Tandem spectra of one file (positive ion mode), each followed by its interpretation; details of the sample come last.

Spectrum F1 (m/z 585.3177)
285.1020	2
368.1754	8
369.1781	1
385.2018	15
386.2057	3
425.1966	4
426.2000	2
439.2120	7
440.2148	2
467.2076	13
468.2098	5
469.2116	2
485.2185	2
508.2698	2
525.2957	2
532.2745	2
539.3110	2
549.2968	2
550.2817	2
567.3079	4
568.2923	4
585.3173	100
Tentative formulas, best first: C38H41N4O2+ (100% of fragment height); C32H45N2O8+ (100% of fragment height). Precursor loses NH3 to 568.2923, H2O to 567.3079, H2O + NH3 to 550.2817, C2H4O2 to 525.2957. Retention time: 2.1 min.

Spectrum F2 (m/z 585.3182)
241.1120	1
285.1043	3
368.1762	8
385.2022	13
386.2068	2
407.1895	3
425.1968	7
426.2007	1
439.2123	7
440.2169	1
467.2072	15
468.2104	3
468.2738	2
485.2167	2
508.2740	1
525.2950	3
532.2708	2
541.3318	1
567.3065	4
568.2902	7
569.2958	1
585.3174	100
Tentative formulas, best first: C32H45N2O8+ (100% of fragment height); C29H49N2O8S+ (100% of fragment height). Precursor loses CO2 to 541.3318. Retention time: 2.2 min.

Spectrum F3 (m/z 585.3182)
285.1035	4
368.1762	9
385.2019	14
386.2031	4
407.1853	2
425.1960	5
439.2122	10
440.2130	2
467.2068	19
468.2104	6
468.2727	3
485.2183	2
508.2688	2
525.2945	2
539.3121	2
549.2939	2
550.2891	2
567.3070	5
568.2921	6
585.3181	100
Tentative formulas, best first: C32H45N2O8+ (96% of fragment height); C38H41N4O2+ (97% of fragment height). Precursor loses NH3 to 568.2921, H2O to 567.3070, H2O + NH3 to 550.2891. Retention time: 2.2 min.

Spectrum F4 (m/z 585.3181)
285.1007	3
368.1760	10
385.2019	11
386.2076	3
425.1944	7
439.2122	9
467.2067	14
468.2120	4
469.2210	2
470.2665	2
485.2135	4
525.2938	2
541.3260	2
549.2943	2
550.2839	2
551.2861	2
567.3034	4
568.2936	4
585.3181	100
Tentative formulas, best first: C32H45N2O8+ (100% of fragment height). Precursor loses NH3 to 568.2936, H2O + NH3 to 550.2839. Retention time: 2.2 min.

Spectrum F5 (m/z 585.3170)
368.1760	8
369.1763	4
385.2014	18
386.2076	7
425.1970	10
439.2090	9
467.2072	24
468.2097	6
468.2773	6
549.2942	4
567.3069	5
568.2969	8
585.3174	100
Tentative formulas, best first: C32H45N2O8+ (100% of fragment height). Precursor loses NH3 to 568.2969, H2O to 567.3069. Retention time: 2.3 min.

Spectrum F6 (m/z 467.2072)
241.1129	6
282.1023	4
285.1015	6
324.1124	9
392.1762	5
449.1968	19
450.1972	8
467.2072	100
Precursor loses H2O to 449.1968, C2H5NO2 to 392.1762. Retention time: 2.5 min.

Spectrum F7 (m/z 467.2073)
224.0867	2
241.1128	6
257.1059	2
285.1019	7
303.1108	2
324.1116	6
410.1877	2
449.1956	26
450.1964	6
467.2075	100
Unknown. Retention time: 2.5 min.

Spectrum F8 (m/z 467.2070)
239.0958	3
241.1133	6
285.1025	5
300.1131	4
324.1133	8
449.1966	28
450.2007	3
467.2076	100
Tentative formulas, best first: C23H32KN4O4+ (100% of fragment height). If right, neutral C23H32N4O4, [M+K]+. Assuming C23H32KN4O4+: peaks explained: 449.1966 C23H30KN4O3+, 241.1133 C13H18KN2+. Precursor loses H2O to 449.1966. Retention time: 2.6 min.

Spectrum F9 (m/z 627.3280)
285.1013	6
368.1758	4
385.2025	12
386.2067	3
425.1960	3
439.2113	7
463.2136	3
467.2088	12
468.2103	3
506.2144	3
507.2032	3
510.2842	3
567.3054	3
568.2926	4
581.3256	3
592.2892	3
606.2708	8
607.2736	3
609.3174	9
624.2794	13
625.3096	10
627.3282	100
Precursor loses H2O to 609.3174, CH2O2 to 581.3256. Retention time: 3.7 min.

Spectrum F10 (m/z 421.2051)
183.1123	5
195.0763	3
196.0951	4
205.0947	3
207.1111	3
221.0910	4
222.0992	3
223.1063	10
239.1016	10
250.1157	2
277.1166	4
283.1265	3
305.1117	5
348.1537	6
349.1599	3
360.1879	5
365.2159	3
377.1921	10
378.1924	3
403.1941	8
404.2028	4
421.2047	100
Tentative formulas, best first: C18H30N4NaO6+ (100% of fragment height). Precursor loses H2O to 403.1941. Retention time: 4.6 min.

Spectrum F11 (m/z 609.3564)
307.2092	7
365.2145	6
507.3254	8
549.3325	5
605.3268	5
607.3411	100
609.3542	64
Tentative formulas, best first: C40H49O5+ (90% of fragment height). Retention time: 5.4 min.

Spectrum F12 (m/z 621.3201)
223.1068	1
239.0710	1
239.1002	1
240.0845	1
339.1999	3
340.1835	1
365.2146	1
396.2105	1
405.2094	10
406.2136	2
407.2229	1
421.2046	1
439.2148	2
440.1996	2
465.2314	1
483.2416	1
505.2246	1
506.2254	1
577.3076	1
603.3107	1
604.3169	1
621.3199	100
Likely formula C27H46N6O9 ([M+Na]+, ion C27H46N6NaO9+). Class: Macrolactams. A better scan would help confirm this. Retention time: 5.6 min.
Structure candidates for C27H46N6O9 [M+Na]+, most likely first: O=C1C=CC(=O)N(O)CCCCCNC(=O)CCC(=O)N(O)CCCCCNC(=O)CCC(=O)N(O)CCCCCN1 (in silico) 13%; none of these 87%
Annotated peaks: 621.3199 C27H46N6NaO9+ (precursor); 603.3107 C27H44N6NaO8+ loss of H2O

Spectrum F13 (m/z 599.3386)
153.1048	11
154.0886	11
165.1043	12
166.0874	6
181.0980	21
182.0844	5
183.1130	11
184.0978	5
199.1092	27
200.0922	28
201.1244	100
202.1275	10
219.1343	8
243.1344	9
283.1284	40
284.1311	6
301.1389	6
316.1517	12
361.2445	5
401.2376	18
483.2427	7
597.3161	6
Likely formula C27H46N6O9 ([M+H]+, ion C27H47N6O9+). Class: Macrolactams. Retention time: 5.6 min.
Structure candidates for C27H46N6O9 [M+H]+, most likely first: O=C1CCC(=O)N(O)CCCCCNC(=O)CCC(=O)N(O)CCCCCNC(=O)CCC(=O)N(O)CCCC=CN1 (in silico) 15%; none of these 85%
Annotated peaks: 483.2427 C22H35N4O8+; 361.2445 C16H33N4O5+; 201.1244 C9H17N2O3+; 199.1092 C9H15N2O3+; 184.0978 C9H14NO3+; 183.1130 C9H15N2O2+; 181.0980 C9H13N2O2+; 166.0874 C9H12NO2+; 165.1043 C9H13N2O+; 154.0886 C8H12NO2+

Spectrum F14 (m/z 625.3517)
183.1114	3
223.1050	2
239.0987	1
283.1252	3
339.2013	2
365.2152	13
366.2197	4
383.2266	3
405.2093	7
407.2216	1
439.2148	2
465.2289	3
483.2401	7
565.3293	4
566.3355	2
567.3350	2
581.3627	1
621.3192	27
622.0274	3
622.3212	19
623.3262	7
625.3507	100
Composition C27H50N6NaO9+; not identified further. Another ion of the same compound would help confirm this. Retention time: 5.7 min.

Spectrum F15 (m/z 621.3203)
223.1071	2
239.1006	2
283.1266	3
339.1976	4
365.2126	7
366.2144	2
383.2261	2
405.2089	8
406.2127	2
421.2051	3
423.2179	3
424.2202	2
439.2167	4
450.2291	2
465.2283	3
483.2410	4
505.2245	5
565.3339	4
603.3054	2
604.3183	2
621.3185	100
Likely formula C27H46N6O9 ([M+Na]+, ion C27H46N6NaO9+). Retention time: 5.7 min.
Structure candidates for C27H46N6O9 [M+Na]+, most likely first: O=C1C=CC(=O)N(O)CCCCCNC(=O)CCC(=O)N(O)CCCCCNC(=O)CCC(=O)N(O)CCCCCN1 (in silico) 16%; none of these 84%

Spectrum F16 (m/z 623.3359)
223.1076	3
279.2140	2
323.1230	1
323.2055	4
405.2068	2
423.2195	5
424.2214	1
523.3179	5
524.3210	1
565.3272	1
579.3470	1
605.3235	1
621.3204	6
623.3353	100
Likely formula C27H48N6O9 ([M+Na]+, ion C27H48N6NaO9+). Class: Macrolactams. Retention time: 5.9 min.
Structure candidates for C27H48N6O9 [M+Na]+, most likely first: deferrioxamine E, O=C1CCC(O)=NCCCCCN(O)C(=O)CCC(O)=NCCCCCN(O)C(=O)CCC(O)=NCCCCCN1O 30%; none of these 70%
Annotated peaks: 623.3353 C27H48N6NaO9+ (precursor); 605.3235 C27H46N6NaO8+ loss of H2O; 579.3470 C26H48N6NaO7+ loss of CO2

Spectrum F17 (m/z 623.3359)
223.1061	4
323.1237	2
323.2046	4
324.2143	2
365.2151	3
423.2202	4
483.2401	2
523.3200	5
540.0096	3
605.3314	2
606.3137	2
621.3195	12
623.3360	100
Likely formula C27H48N6O9 ([M+Na]+, ion C27H48N6NaO9+). Class: Macrolactams. Retention time: 5.9 min.
Structure candidates for C27H48N6O9 [M+Na]+, most likely first: deferrioxamine E, O=C1CCC(O)=NCCCCCN(O)C(=O)CCC(O)=NCCCCCN(O)C(=O)CCC(O)=NCCCCCN1O 30%; none of these 70%
Annotated peaks: 623.3360 C27H48N6NaO9+ (precursor); 606.3137 C27H45N5NaO9+ loss of NH3; 605.3314 C27H46N6NaO8+ loss of H2O

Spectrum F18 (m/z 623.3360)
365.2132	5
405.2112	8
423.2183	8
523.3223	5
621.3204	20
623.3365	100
Ion formula probably C27H48N6NaO9+. Retention time: 5.9 min.

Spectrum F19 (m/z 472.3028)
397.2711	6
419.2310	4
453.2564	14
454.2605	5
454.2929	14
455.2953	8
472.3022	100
[M+Na]+ of C26H43NO5; probably glycodeoxycholic acid, CC(CCC(=O)NCC(=O)O)C1CCC2C3CCC4CC(O)CCC4(C)C3CC(O)C12C or a near isomer. Retention time: 10.6 min.

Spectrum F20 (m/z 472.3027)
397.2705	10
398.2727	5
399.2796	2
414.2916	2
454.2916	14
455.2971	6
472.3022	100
[M+Na]+ of C26H43NO5; best candidate, uncertain: glycodeoxycholic acid, CC(CCC(=O)NCC(=O)O)C1CCC2C3CCC4CC(O)CCC4(C)C3CC(O)C12C. Class: Steroids and steroid derivatives. Retention time: 10.8 min.
Structure candidates for C26H43NO5 [M+Na]+, most likely first: glycodeoxycholic acid, CC(CCC(=O)NCC(=O)O)C1CCC2C3CCC4CC(O)CCC4(C)C3CC(O)C12C 68%; Glycoursodeoxycholic acid, CC(CCC(=O)NCC(=O)O)C1CCC2C3C(O)CC4CC(O)CCC4(C)C3CCC12C 4%; Glycohyodeoxycholic acid, CC(CCC(=O)NCC(=O)O)C1CCC2C3CC(O)C4CC(O)CCC4(C)C3CCC12C 4%; none of these 24%
Annotated peaks: 472.3022 C26H43NNaO5+ (precursor); 454.2916 C26H41NNaO4+ loss of H2O; 397.2705 C24H38NaO3+ loss of C2H5NO2

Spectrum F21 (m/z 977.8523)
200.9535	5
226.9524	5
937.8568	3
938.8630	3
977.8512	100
Likely siloxane background ion. A better scan would help confirm this. Retention time: 13.9 min.

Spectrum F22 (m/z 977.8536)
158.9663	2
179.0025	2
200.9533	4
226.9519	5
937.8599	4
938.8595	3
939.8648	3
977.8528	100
Likely siloxane background ion. A better scan would help confirm this. Retention time: 14.0 min.

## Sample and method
Sample origin: Streptomyces
Mass spectrometer: Bruker maXis ESI Quadrupole TOF
Study design: Extracts of many Streptomyces strains, mostly insect-associated, were profiled by untargeted LC-MS metabolomics to compare chemical diversity. Each run is a different strain grown on agar, so the design is a strain survey without defined replicate groups.
Extract: methanol, solid phase extraction
Medium: YPM agar
Material: agar culture extract
Keywords: Streptomyces, Insect-associated
MassIVE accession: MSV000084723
